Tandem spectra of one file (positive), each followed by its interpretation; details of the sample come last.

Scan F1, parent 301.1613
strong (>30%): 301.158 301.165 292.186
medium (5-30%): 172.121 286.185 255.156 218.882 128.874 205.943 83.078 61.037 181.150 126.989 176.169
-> Neutral losses: CH2O2 to 255.156, C5H7NO3 to 172.121. No formula scored well. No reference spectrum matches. It comes off at 328 s. Energy setting: 10.

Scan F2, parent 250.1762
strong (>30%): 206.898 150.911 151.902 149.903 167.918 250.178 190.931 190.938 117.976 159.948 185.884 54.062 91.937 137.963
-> Tentative composition C13H25NNaO2+. This ion alone may not settle the call. Much of the strong signal is not assigned to this ion. It comes off at 409 s. Energy setting: 10.

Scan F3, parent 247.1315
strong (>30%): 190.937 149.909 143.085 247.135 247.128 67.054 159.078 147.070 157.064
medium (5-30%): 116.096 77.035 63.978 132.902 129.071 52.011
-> Tentative composition C15H19O3+. Much of the strong signal is not assigned to this ion. It comes off at 362 s. Energy setting: 10.

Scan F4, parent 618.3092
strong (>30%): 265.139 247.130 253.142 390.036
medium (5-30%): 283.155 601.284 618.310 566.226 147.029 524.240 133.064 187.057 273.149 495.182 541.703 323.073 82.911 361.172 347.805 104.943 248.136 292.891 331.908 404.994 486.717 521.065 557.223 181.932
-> Neutral losses: NH3 to 601.284. Candidate ion formulas, none certain: C33H45N3NaO7+ (score 0.11, explains 67%). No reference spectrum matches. It comes off at 363 s. Energy setting: 10.

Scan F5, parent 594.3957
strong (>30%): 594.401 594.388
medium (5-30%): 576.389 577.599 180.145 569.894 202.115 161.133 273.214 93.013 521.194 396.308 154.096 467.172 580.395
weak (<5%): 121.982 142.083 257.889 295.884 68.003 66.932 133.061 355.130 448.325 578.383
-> Neutral losses: H2O to 576.389. No formula scored well. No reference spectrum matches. It comes off at 332 s. Energy setting: 10.

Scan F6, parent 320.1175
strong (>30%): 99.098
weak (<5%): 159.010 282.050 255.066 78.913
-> Tentative composition C20H19NOP+. This ion alone may not settle the call. Much of the strong signal is not assigned to this ion. It comes off at 364 s. Energy setting: 10.

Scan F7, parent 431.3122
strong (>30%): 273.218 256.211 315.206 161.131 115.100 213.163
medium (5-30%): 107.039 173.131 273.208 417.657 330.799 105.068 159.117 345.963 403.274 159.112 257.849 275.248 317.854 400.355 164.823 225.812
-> Tentative composition C27H43O4+. The call may need more than this one scan. Much of the strong signal is not assigned to this ion. It comes off at 375 s. Energy setting: 10.

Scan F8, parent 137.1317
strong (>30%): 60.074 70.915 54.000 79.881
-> Tentative composition C10H17+. Much of the strong signal is not assigned to this ion. It comes off at 337 s. Energy setting: 10.

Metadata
Instrument: Waters SYNAPT G2-S
